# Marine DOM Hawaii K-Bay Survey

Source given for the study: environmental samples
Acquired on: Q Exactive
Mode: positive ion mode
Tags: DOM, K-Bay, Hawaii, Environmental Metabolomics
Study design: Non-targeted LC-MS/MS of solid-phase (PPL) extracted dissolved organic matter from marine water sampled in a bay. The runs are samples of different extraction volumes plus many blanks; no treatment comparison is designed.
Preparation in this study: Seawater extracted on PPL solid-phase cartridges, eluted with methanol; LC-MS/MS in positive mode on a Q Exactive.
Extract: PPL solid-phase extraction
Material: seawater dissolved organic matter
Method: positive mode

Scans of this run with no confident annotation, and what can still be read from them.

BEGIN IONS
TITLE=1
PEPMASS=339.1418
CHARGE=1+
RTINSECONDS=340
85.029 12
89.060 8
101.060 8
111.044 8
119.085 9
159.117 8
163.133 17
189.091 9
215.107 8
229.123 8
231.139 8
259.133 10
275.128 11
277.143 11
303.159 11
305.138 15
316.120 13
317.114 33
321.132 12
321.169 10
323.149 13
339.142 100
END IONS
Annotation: Likely metal adduct ion. Estimated probability 0.54.

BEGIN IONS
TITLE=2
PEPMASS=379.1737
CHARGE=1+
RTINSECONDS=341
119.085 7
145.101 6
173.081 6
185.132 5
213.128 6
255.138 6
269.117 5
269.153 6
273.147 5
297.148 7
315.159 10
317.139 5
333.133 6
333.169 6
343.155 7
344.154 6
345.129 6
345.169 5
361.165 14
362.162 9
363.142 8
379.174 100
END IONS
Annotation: Ion formula probably C20H27O7+. Estimated probability 0.81.
Peaks: 379.174 precursor; 363.142 C19H23O7+; 361.165 C20H25O6+; 343.155 C20H23O5+; 333.169 C19H25O5+; 333.133 C18H21O6+; 317.139 C18H21O5+; 315.159 C19H23O4+; 297.148 C19H21O3+; 273.147 C17H21O3+; 269.153 C18H21O2+; 269.117 C17H17O3+; 255.138 C17H19O2+; 213.128 C15H17O+; 185.132 C14H17+; 173.081 C8H13O4+; 145.101 C11H13+; 119.085 C9H11+

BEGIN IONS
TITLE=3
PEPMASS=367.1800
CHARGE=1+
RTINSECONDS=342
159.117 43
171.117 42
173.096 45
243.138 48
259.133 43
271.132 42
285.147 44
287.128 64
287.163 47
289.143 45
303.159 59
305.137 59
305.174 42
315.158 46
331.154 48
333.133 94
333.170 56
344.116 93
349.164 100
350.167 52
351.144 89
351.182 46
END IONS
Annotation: Likely metal adduct ion. Estimated probability 0.53.

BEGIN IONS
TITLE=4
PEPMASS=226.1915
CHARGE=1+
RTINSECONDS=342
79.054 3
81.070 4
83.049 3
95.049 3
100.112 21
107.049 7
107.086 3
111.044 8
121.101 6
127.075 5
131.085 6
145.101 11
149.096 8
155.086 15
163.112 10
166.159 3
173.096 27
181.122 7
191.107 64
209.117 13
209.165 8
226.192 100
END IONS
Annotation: Ion formula probably C12H24N3O+. This spectrum alone may not be enough to confirm it. Much of the strong signal is not assigned to this ion.

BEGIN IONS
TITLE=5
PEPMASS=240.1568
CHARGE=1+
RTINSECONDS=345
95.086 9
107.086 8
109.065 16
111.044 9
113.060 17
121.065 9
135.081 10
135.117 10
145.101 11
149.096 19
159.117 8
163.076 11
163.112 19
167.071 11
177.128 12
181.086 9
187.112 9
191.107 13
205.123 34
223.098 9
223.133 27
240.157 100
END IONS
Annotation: No confident match or formula.

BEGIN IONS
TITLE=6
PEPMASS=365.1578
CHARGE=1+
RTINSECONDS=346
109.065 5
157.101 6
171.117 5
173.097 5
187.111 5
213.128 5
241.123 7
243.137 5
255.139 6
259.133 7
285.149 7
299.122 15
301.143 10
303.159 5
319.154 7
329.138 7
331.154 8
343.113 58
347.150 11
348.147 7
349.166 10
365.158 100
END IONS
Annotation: Ion C19H25O7+, likely [M+H]+ of C19H24O7; structure open.

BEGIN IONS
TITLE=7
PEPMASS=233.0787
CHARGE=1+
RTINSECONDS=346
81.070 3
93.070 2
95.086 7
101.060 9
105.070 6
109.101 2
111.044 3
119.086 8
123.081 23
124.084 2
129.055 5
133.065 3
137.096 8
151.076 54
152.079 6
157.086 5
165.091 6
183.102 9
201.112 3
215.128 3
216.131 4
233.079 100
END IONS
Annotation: Ion C11H14NaO4+, likely [M+Na]+ of C11H14O4; structure open. Estimated probability 0.89.
Peaks: 233.079 precursor; 165.091 C10H13O2+; 157.086 C8H13O3+; 151.076 C9H11O2+; 137.096 C9H13O+; 133.065 C9H9O+; 129.055 C6H9O3+; 123.081 C8H11O+; 119.086 C9H11+; 111.044 C6H7O2+; 109.101 C8H13+; 105.070 C8H9+; 101.060 C5H9O2+; 95.086 C7H11+; 93.070 C7H9+; 81.070 C6H9+
Ranked candidates for C11H14O4 [M+Na]+: COc1ccc(CCC(=O)O)cc1OC 0.15; not listed 0.85

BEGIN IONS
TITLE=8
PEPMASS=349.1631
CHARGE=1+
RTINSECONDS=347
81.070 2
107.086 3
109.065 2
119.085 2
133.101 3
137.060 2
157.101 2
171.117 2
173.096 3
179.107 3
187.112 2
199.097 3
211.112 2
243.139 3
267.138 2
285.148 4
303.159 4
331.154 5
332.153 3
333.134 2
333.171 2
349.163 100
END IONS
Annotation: Ion formula probably C19H25O6+. Estimated probability 0.54.
Peaks: 349.163 precursor; 333.134 C18H21O6+; 331.154 C19H23O5+; 303.159 C18H23O4+; 285.148 C18H21O3+; 267.138 C18H19O2+; 243.139 C16H19O2+; 211.112 C15H15O+; 199.097 C10H15O4+; 187.112 C13H15O+; 179.107 C11H15O2+; 173.096 C12H13O+; 171.117 C13H15+; 157.101 C12H13+; 137.060 C8H9O2+; 133.101 C10H13+; 119.085 C9H11+; 109.065 C7H9O+; 107.086 C8H11+; 81.070 C6H9+

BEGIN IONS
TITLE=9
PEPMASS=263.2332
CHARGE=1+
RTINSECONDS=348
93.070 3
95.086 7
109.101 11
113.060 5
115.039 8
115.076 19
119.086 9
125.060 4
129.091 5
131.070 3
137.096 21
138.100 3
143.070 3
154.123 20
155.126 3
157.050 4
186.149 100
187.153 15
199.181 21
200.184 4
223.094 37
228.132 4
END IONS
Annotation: No confident match or formula.

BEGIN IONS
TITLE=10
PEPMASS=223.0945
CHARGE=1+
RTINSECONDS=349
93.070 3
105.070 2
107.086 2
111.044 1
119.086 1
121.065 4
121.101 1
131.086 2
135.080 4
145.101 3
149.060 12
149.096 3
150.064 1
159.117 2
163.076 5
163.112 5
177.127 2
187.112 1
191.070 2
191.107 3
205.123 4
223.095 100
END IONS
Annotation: Ion C10H16NaO4+, likely [M+Na]+ of C10H16O4; structure open. Estimated probability 0.86.
Peaks: 223.095 precursor; 163.076 C10H11O2+; 149.096 C10H13O+; 149.060 C9H9O2+; 135.080 C9H11O+; 131.086 C10H11+; 121.101 C9H13+; 121.065 C8H9O+; 119.086 C9H11+; 111.044 C6H7O2+; 107.086 C8H11+; 105.070 C8H9+; 93.070 C7H9+

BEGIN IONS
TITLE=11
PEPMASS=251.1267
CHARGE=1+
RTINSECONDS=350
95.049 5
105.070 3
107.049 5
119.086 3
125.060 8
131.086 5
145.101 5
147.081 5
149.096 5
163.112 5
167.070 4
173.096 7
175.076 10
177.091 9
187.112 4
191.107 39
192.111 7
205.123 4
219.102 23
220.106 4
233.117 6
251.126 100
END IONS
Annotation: Ion C12H20NaO4+, likely [M+Na]+ of C12H20O4; structure open. Estimated probability 0.89.
Peaks: 251.126 precursor; 191.107 C12H15O2+; 177.091 C11H13O2+; 173.096 C12H13O+; 167.070 C9H11O3+; 163.112 C11H15O+; 149.096 C10H13O+; 147.081 C10H11O+; 145.101 C11H13+; 131.086 C10H11+; 125.060 C7H9O2+; 119.086 C9H11+; 107.049 C7H7O+; 105.070 C8H9+; 95.049 C6H7O+

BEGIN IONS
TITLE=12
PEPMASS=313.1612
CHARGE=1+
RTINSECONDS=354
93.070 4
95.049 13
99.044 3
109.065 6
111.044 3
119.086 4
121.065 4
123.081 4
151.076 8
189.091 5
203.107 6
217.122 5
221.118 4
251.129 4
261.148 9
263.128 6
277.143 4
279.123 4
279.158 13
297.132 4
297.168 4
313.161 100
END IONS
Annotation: Low-mass fragments fit 123.081 C8H11O+, 121.065 C8H9O+, 119.086 C9H11+, 93.070 C7H9+.

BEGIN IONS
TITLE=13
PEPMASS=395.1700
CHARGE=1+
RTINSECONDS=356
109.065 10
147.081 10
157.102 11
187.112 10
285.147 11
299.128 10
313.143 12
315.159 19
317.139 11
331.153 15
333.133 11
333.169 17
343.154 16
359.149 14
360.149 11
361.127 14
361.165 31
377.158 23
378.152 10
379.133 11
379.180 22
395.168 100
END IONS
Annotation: Ion C20H27O8+, likely [M+H]+ of C20H26O8; structure open. Estimated probability 0.85.
Peaks: 395.168 precursor; 377.158 C20H25O7+; 361.127 C19H21O7+; 359.149 C20H23O6+; 333.169 C19H25O5+; 333.133 C18H21O6+; 331.153 C19H23O5+; 317.139 C18H21O5+; 315.159 C19H23O4+; 313.143 C19H21O4+; 299.128 C18H19O4+; 285.147 C18H21O3+; 187.112 C13H15O+; 157.102 C12H13+; 147.081 C10H11O+; 109.065 C7H9O+

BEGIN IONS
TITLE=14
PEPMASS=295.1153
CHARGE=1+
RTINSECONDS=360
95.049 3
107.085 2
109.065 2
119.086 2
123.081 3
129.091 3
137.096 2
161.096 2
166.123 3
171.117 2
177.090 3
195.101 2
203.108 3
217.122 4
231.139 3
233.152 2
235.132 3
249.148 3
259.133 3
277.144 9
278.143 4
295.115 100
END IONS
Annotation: Ion formula C13H20NaO6+; adduct and structure open. Another ion of the same compound would help confirm this. Estimated probability 0.98.
Peaks: 295.115 precursor; 203.108 C13H15O2+; 195.101 C11H15O3+; 177.090 C11H13O2+; 161.096 C11H13O+; 137.096 C9H13O+; 129.091 C7H13O2+; 123.081 C8H11O+; 119.086 C9H11+; 109.065 C7H9O+; 107.085 C8H11+; 95.049 C6H7O+

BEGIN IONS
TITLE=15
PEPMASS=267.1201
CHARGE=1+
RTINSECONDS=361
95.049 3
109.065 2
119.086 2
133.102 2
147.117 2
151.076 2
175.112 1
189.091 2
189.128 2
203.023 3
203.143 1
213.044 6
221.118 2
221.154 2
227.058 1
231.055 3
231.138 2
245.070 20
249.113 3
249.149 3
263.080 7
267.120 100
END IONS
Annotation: Ion formula probably C12H20NaO5+. This spectrum alone may not be enough to confirm it.

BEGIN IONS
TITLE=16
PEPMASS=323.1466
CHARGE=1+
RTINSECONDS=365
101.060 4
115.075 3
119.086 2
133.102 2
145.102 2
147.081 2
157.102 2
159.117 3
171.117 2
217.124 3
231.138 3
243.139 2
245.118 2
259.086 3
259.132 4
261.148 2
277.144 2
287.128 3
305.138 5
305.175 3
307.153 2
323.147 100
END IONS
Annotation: Ion formula probably C15H24NaO6+. Estimated probability 0.60.
Peaks: 323.147 precursor; 305.138 C15H22NaO5+; 259.132 C14H20NaO3+; 245.118 C15H17O3+; 231.138 C15H19O2+; 217.124 C14H17O2+; 171.117 C13H15+; 159.117 C12H15+; 157.102 C12H13+; 147.081 C10H11O+; 145.102 C11H13+; 133.102 C10H13+; 119.086 C9H11+; 115.075 C6H11O2+; 101.060 C5H9O2+

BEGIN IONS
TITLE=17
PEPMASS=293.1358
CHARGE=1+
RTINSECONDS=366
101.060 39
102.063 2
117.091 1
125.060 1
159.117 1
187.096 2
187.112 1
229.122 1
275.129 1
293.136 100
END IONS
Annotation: Formula candidates: C14H22NaO5+, score 0.21.

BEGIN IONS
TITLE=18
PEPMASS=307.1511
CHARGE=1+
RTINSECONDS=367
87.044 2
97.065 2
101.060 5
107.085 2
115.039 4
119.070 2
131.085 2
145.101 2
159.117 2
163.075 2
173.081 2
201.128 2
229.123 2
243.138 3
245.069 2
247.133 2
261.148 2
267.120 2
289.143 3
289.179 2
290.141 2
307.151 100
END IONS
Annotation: Ion formula probably C15H24NaO5+. Estimated probability 0.74.
Peaks: 307.151 precursor; 289.143 C15H22NaO4+; 267.120 C12H20NaO5+; 247.133 C15H19O3+; 229.123 C15H17O2+; 201.128 C14H17O+; 173.081 C8H13O4+; 163.075 C10H11O2+; 159.117 C12H15+; 145.101 C11H13+; 131.085 C10H11+; 119.070 C5H11O3+; 115.039 C5H7O3+; 107.085 C8H11+; 101.060 C5H9O2+; 97.065 C6H9O+; 87.044 C4H7O2+

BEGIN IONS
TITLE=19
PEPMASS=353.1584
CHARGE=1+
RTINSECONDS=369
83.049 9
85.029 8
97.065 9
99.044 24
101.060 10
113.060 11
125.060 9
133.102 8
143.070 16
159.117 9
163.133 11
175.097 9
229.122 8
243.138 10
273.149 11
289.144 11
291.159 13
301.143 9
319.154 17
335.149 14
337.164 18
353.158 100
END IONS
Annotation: Ion formula probably C18H25O7+. A better scan would help confirm this. Estimated probability 0.66.
Peaks: 353.158 precursor; 335.149 C18H23O6+; 291.159 C17H23O4+; 289.144 C17H21O4+; 273.149 C17H21O3+; 243.138 C16H19O2+; 229.122 C15H17O2+; 175.097 C8H15O4+; 163.133 C8H19O3+; 159.117 C12H15+; 143.070 C7H11O3+; 133.102 C10H13+; 125.060 C7H9O2+; 113.060 C6H9O2+; 101.060 C5H9O2+; 99.044 C5H7O2+; 97.065 C6H9O+; 85.029 C4H5O2+; 83.049 C5H7O+

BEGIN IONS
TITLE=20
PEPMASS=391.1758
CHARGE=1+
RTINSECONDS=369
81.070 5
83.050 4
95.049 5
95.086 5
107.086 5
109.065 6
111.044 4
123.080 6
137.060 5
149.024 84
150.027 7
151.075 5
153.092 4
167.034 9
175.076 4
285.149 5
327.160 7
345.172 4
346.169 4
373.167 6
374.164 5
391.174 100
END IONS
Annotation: Ion formula probably C21H27O7+. Estimated probability 0.79.
Peaks: 391.174 precursor; 373.167 C21H25O6+; 327.160 C20H23O4+; 285.149 C18H21O3+; 175.076 C11H11O2+; 167.034 C8H7O4+; 153.092 C9H13O2+; 151.075 C9H11O2+; 149.024 C8H5O3+; 137.060 C8H9O2+; 123.080 C8H11O+; 111.044 C6H7O2+; 109.065 C7H9O+; 107.086 C8H11+; 95.086 C7H11+; 95.049 C6H7O+; 83.050 C5H7O+; 81.070 C6H9+

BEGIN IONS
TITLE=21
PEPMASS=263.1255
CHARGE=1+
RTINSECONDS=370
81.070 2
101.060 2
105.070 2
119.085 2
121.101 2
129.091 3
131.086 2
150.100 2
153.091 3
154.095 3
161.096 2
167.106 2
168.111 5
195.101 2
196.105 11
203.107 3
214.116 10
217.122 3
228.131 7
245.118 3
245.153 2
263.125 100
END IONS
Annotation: Ion formula probably C10H19N2O6+. This spectrum alone may not be enough to confirm it.

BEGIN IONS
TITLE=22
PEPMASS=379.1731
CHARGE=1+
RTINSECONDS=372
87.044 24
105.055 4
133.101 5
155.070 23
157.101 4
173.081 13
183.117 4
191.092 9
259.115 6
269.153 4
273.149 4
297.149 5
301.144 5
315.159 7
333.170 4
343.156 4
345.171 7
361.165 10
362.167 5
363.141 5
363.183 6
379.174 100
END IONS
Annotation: Ion C20H27O7+, likely [M+H]+ of C20H26O7; structure open. A better scan would help confirm this. Estimated probability 0.75.
Peaks: 379.174 precursor; 361.165 C20H25O6+; 343.156 C20H23O5+; 333.170 C19H25O5+; 315.159 C19H23O4+; 301.144 C18H21O4+; 297.149 C19H21O3+; 273.149 C17H21O3+; 269.153 C18H21O2+; 191.092 C8H15O5+; 183.117 C14H15+; 173.081 C8H13O4+; 157.101 C12H13+; 155.070 C8H11O3+; 133.101 C10H13+; 105.055 C4H9O3+; 87.044 C4H7O2+
